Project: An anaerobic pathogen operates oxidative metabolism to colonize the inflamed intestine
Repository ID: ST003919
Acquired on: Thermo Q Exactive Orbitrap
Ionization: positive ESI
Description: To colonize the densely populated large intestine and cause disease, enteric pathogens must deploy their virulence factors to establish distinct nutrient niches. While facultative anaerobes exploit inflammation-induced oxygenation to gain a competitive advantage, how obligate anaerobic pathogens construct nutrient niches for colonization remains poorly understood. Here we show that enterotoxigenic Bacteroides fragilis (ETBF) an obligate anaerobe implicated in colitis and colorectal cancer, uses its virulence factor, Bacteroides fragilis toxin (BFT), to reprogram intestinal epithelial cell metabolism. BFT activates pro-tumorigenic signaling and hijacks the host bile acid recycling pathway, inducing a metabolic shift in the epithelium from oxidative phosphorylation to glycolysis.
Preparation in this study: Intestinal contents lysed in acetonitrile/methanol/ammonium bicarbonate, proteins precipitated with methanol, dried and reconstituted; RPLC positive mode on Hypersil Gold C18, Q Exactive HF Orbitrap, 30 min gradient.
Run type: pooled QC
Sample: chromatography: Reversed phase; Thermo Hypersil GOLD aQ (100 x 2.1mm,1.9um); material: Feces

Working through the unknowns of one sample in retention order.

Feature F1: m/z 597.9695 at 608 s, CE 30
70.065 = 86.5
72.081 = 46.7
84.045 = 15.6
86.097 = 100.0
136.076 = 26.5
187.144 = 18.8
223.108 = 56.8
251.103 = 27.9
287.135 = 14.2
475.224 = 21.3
Fragments with one fitting formula: 136.076 C8H10NO+, 86.097 C5H12N+, 84.045 C4H6NO+, 72.081 C4H10N+, 70.065 C4H8N+. Often a marker: 136.076 (tyrosine immonium), 86.097 (leucine or isoleucine immonium), 84.045 (glutamate or glutamine fragment); isomers are possible. No confident formula. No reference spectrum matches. The spectrum may be mixed.

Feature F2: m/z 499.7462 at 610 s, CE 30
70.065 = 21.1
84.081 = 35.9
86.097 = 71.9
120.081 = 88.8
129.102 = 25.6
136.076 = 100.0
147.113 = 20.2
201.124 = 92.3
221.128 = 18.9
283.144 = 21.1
Fragments with one fitting formula: 147.113 C6H15N2O2+, 136.076 C8H10NO+, 129.102 C6H13N2O+, 120.081 C8H10N+, 86.097 C5H12N+, 70.065 C4H8N+. Often a marker: 136.076 (tyrosine immonium), 120.081 (phenylalanine immonium), 86.097 (leucine or isoleucine immonium); isomers are possible. No confident formula. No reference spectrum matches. The spectrum may be mixed.

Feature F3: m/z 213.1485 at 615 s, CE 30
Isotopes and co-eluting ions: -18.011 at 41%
55.055 = 46.2 (C4H7+)
69.070 = 47.0 (C5H9+)
83.086 = 63.6 (C6H11+)
88.076 = 100.0
93.070 = 68.9 (C7H9+)
97.065 = 46.3 (C6H9O+)
135.117 = 55.6 (C10H15+)
149.132 = 80.7 (C11H17+)
177.127 = 64.5 (C12H17O+)
195.138 = 85.9 (C12H19O2+)
Composition C12H21O3+; not identified further. (p = 0.99).
Structure candidates for C12H20O3 [M+H]+, most likely first: oxacyclotridecane-2,3-dione, O=C1CCCCCCCCCCOC1=O: 0.09; oxacyclotridecane-2,9-dione, O=C1CCCCCCC(=O)OCCCC1: 0.06; oxacyclotridecane-2,5-dione, O=C1CCCCCCCCOC(=O)CC1: 0.05; not listed: 0.80

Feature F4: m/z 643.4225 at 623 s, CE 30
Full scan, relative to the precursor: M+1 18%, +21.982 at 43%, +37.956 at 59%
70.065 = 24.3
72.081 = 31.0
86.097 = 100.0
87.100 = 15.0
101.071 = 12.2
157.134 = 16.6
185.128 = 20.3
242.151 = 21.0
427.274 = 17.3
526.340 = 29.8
C30H56N7O8+; most likely C30H55N7O8 as [M+H]+. No structure assigned. The selected precursor is its M+1 isotope peak. (p = 0.90)

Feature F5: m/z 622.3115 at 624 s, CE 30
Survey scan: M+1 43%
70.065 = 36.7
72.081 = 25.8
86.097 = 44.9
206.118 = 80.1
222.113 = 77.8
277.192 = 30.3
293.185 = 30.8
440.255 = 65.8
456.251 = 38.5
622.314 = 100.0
Fragments with one fitting formula: 86.097 C5H12N+, 72.081 C4H10N+, 70.065 C4H8N+. Often a marker: 86.097 (leucine or isoleucine immonium), 70.065 (proline immonium); isomers are possible. No confident formula. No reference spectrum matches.

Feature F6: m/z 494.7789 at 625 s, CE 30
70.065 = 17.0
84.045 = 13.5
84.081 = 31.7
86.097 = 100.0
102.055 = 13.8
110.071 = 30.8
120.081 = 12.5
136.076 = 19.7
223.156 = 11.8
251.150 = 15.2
Fragments with one fitting formula: 136.076 C8H10NO+, 120.081 C8H10N+, 110.071 C5H8N3+, 102.055 C4H8NO2+, 86.097 C5H12N+, 84.081 C5H10N+, 84.045 C4H6NO+, 70.065 C4H8N+. Often a marker: 136.076 (tyrosine immonium), 110.071 (histidine immonium), 86.097 (leucine or isoleucine immonium); isomers are possible. No confident formula. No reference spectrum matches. The spectrum may be mixed.

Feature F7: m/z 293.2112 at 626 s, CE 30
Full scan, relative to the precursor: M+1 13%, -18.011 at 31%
67.054 = 12.7 (C5H7+)
69.070 = 13.9 (C5H9+)
81.070 = 18.2 (C6H9+)
105.070 = 12.4 (C8H9+)
107.085 = 9.2 (C8H11+)
119.085 = 10.9 (C9H11+)
133.101 = 9.7 (C10H13+)
176.107 = 8.6
275.200 = 50.4
293.211 = 100.0 (precursor)
C18H29O3+; most likely C18H28O3 as [M+H]+. No structure assigned. Class: Fatty Acyls. (p = 0.79)

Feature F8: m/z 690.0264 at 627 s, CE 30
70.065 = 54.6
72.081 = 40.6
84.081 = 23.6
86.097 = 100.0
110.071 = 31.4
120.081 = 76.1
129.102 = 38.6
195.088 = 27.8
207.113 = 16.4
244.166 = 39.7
Fragments with one fitting formula: 129.102 C6H13N2O+, 120.081 C8H10N+, 110.071 C5H8N3+, 86.097 C5H12N+, 84.081 C5H10N+, 72.081 C4H10N+, 70.065 C4H8N+. Often a marker: 120.081 (phenylalanine immonium), 110.071 (histidine immonium), 86.097 (leucine or isoleucine immonium); isomers are possible. No confident formula. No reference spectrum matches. The spectrum may be mixed.

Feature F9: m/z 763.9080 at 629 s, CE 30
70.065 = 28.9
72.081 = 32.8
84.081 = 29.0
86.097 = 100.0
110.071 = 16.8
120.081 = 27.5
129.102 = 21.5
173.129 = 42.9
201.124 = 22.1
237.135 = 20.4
Fragments with one fitting formula: 173.129 C8H17N2O2+, 129.102 C6H13N2O+, 120.081 C8H10N+, 110.071 C5H8N3+, 86.097 C5H12N+, 84.081 C5H10N+, 72.081 C4H10N+, 70.065 C4H8N+. Often a marker: 120.081 (phenylalanine immonium), 110.071 (histidine immonium), 86.097 (leucine or isoleucine immonium); isomers are possible. No confident formula. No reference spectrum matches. The spectrum may be mixed.

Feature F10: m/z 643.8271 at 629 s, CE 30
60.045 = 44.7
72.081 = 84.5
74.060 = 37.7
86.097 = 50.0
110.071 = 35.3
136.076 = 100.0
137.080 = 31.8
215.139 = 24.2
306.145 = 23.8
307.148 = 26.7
Fragments with one fitting formula: 136.076 C8H10NO+, 110.071 C5H8N3+, 86.097 C5H12N+, 74.060 C3H8NO+, 72.081 C4H10N+, 60.045 C2H6NO+. Often a marker: 136.076 (tyrosine immonium), 110.071 (histidine immonium), 86.097 (leucine or isoleucine immonium); isomers are possible. No confident formula. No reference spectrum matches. The spectrum may be mixed.

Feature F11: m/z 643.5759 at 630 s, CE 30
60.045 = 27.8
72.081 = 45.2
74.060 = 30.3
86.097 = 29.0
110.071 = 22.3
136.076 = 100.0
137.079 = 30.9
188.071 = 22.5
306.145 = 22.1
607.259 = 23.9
Fragments with one fitting formula: 136.076 C8H10NO+, 110.071 C5H8N3+, 86.097 C5H12N+, 74.060 C3H8NO+, 72.081 C4H10N+, 60.045 C2H6NO+. Often a marker: 136.076 (tyrosine immonium), 110.071 (histidine immonium), 86.097 (leucine or isoleucine immonium); isomers are possible. No confident formula. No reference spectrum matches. The spectrum may be mixed.

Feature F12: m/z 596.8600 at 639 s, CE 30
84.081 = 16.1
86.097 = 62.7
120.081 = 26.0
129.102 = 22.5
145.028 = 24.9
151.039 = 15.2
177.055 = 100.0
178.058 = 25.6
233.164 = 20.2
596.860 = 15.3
Fragments with one fitting formula: 129.102 C6H13N2O+, 120.081 C8H10N+, 86.097 C5H12N+, 84.081 C5H10N+. Often a marker: 120.081 (phenylalanine immonium), 86.097 (leucine or isoleucine immonium), 84.081 (lysine or pipecolate immonium); isomers are possible. No confident formula. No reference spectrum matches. The spectrum may be mixed.

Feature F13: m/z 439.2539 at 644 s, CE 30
84.081 = 15.8 (C5H10N+)
86.097 = 12.0 (C5H12N+)
130.087 = 6.3 (C6H12NO2+)
136.077 = 4.1 (C8H10NO+)
292.226 = 18.3 (C16H31NNaO2+)
310.238 = 24.7 (C18H32NO3+)
394.296 = 21.9
395.226 = 9.8 (C17H32N4NaO5+)
421.237 = 4.9
439.252 = 100.0 (precursor)
C19H36N4NaO6+; most likely C19H36N4O6 as [M+Na]+. No structure assigned. This ion alone may not settle the call. (p = 0.88) The spectrum may be mixed.

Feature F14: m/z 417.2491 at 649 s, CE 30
72.081 = 28.5 (C4H10N+)
86.097 = 19.7 (C5H12N+)
130.065 = 27.0 (C9H8N+)
159.092 = 51.8 (C10H11N2+)
162.022 = 47.0
241.133 = 24.2 (C15H17N2O+)
258.161 = 100.0 (C15H20N3O+)
286.156 = 77.0 (C16H20N3O2+)
288.128 = 24.8
400.223 = 18.4 (C22H30N3O4+)
Tentatively CCC(C)C(NC(=O)C(NC(=O)C(N)Cc1c[nH]c2ccccc12)C(C)C)C(=O)O or a related isomer (C22H32N4O4, [M+H]+). (p = 0.52).
Structure candidates for C22H32N4O4 [M+H]+, most likely first: CCC(C)C(NC(=O)C(NC(=O)C(N)Cc1c[nH]c2ccccc12)C(C)C)C(=O)O: 0.37; CC(C)CC(NC(=O)C(NC(=O)C(N)Cc1c[nH]c2ccccc12)C(C)C)C(=O)O: 0.17; not listed: 0.46

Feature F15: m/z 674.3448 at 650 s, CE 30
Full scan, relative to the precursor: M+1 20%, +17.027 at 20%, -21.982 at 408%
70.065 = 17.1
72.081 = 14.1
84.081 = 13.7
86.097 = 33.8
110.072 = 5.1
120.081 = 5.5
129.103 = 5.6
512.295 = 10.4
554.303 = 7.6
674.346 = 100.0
Ion formula probably C32H50N4NaO10+. The selected precursor is its M+1 isotope peak. (p = 0.69)

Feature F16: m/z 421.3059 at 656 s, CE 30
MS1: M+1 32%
84.081 = 24.6 (C5H10N+)
86.097 = 3.0 (C5H12N+)
102.969 = 1.8
130.087 = 6.1 (C6H12NO2+)
274.216 = 8.5 (C18H28NO+)
292.190 = 2.4 (C17H26NO3+)
292.227 = 44.8 (C18H30NO2+)
327.887 = 1.8
376.283 = 10.9
421.306 = 100.0 (precursor)
Ion formula probably C24H41N2O4+. (p = 0.73)

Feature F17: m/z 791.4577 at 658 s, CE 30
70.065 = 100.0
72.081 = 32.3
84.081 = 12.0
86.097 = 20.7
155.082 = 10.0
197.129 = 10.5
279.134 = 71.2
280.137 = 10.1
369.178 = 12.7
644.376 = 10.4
Fragments with one fitting formula: 155.082 C7H11N2O2+, 86.097 C5H12N+, 84.081 C5H10N+, 72.081 C4H10N+, 70.065 C4H8N+. Often a marker: 86.097 (leucine or isoleucine immonium), 70.065 (proline immonium); isomers are possible. No confident formula. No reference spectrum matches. The spectrum may be mixed.

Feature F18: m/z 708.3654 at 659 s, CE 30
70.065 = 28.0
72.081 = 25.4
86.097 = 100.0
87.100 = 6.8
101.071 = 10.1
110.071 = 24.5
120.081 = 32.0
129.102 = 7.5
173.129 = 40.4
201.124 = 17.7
Fragments with one fitting formula: 173.129 C8H17N2O2+, 129.102 C6H13N2O+, 120.081 C8H10N+, 110.071 C5H8N3+, 101.071 C4H9N2O+, 86.097 C5H12N+, 72.081 C4H10N+, 70.065 C4H8N+. Often a marker: 120.081 (phenylalanine immonium), 110.071 (histidine immonium), 86.097 (leucine or isoleucine immonium); isomers are possible. No confident formula. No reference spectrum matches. The spectrum may be mixed.

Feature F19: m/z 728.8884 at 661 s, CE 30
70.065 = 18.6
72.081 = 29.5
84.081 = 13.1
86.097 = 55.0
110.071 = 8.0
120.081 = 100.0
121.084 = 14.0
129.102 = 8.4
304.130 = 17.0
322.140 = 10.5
Fragments with one fitting formula: 129.102 C6H13N2O+, 120.081 C8H10N+, 110.071 C5H8N3+, 86.097 C5H12N+, 84.081 C5H10N+, 72.081 C4H10N+, 70.065 C4H8N+. Often a marker: 120.081 (phenylalanine immonium), 86.097 (leucine or isoleucine immonium), 70.065 (proline immonium); isomers are possible. No confident formula. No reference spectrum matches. The spectrum may be mixed.

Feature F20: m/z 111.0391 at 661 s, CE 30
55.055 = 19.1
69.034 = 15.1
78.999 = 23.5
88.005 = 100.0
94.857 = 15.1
No confident formula. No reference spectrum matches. The spectrum may be mixed.

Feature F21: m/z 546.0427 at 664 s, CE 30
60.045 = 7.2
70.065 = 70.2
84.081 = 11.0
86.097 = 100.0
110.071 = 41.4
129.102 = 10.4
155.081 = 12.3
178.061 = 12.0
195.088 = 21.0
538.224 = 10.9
Fragments with one fitting formula: 155.081 C7H11N2O2+, 129.102 C6H13N2O+, 110.071 C5H8N3+, 86.097 C5H12N+, 84.081 C5H10N+, 70.065 C4H8N+, 60.045 C2H6NO+. Often a marker: 110.071 (histidine immonium), 86.097 (leucine or isoleucine immonium), 70.065 (proline immonium); isomers are possible. No confident formula. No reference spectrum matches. The spectrum may be mixed.

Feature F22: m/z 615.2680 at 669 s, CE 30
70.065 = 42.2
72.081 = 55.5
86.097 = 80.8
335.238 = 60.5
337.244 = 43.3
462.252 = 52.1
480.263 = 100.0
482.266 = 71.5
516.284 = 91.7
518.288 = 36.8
Fragments with one fitting formula: 86.097 C5H12N+, 72.081 C4H10N+, 70.065 C4H8N+. Often a marker: 86.097 (leucine or isoleucine immonium), 70.065 (proline immonium); isomers are possible. No confident formula. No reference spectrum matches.

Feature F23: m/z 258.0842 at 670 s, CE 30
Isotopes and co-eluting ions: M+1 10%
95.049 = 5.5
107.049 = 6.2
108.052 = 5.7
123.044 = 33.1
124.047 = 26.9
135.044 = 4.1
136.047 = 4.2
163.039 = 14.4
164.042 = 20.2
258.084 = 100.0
[M+H]+ of C15H12O4, probably Dihydrodaidzein, O=C1c2ccc(O)cc2OCC1c1ccc(O)cc1. Class: Isoflavonoids. The selected precursor is its M+1 isotope peak. (p = 0.81)

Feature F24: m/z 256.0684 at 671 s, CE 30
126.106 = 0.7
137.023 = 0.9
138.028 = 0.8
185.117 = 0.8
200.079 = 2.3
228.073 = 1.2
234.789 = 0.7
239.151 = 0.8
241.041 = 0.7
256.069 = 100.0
Composition C15H11O4+; not identified further. The selected precursor is its M+1 isotope peak.

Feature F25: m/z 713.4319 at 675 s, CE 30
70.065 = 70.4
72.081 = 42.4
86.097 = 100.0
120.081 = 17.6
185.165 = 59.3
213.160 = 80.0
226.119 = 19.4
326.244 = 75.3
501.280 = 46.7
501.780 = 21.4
Fragments with one fitting formula: 120.081 C8H10N+, 86.097 C5H12N+, 72.081 C4H10N+, 70.065 C4H8N+. Often a marker: 120.081 (phenylalanine immonium), 86.097 (leucine or isoleucine immonium), 70.065 (proline immonium); isomers are possible. No confident formula. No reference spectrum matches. The spectrum may be mixed.

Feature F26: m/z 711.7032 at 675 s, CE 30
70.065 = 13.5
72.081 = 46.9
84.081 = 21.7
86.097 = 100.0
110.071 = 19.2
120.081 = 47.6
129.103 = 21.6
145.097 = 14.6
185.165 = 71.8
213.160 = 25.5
Fragments with one fitting formula: 145.097 C6H13N2O2+, 129.103 C6H13N2O+, 120.081 C8H10N+, 110.071 C5H8N3+, 86.097 C5H12N+, 84.081 C5H10N+, 72.081 C4H10N+, 70.065 C4H8N+. Often a marker: 120.081 (phenylalanine immonium), 110.071 (histidine immonium), 86.097 (leucine or isoleucine immonium); isomers are possible. No confident formula. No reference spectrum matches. The spectrum may be mixed.

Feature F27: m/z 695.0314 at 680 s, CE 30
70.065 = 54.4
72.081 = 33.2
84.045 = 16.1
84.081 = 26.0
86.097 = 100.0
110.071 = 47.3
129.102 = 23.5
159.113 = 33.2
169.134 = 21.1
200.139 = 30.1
Fragments with one fitting formula: 169.134 C9H17N2O+, 159.113 C7H15N2O2+, 129.102 C6H13N2O+, 110.071 C5H8N3+, 86.097 C5H12N+, 84.081 C5H10N+, 84.045 C4H6NO+, 72.081 C4H10N+, 70.065 C4H8N+. Often a marker: 110.071 (histidine immonium), 86.097 (leucine or isoleucine immonium), 84.081 (lysine or pipecolate immonium); isomers are possible. No confident formula. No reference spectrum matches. The spectrum may be mixed.

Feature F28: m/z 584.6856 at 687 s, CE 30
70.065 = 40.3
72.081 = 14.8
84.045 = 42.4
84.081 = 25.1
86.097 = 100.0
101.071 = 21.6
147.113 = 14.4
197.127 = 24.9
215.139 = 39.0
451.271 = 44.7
Fragments with one fitting formula: 147.113 C6H15N2O2+, 101.071 C4H9N2O+, 86.097 C5H12N+, 84.081 C5H10N+, 84.045 C4H6NO+, 72.081 C4H10N+, 70.065 C4H8N+. Often a marker: 86.097 (leucine or isoleucine immonium), 84.081 (lysine or pipecolate immonium), 84.045 (glutamate or glutamine fragment); isomers are possible. No confident formula. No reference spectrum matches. The spectrum may be mixed.

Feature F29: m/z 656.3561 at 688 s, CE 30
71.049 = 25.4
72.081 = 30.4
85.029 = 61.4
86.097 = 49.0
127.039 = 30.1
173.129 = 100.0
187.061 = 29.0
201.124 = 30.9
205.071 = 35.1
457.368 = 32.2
Fragments with one fitting formula: 173.129 C8H17N2O2+, 127.039 C6H7O3+, 86.097 C5H12N+, 85.029 C4H5O2+, 72.081 C4H10N+, 71.049 C4H7O+. Often a marker: 86.097 (leucine or isoleucine immonium); isomers are possible. No confident formula. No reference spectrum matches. The spectrum may be mixed.

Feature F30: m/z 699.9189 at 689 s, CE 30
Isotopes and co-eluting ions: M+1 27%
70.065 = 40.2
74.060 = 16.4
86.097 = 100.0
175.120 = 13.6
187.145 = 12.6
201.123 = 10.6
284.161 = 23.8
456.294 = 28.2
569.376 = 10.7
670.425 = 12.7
Fragments with one fitting formula: 86.097 C5H12N+, 74.060 C3H8NO+, 70.065 C4H8N+. Often a marker: 86.097 (leucine or isoleucine immonium), 70.065 (proline immonium); isomers are possible. No confident formula. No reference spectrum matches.
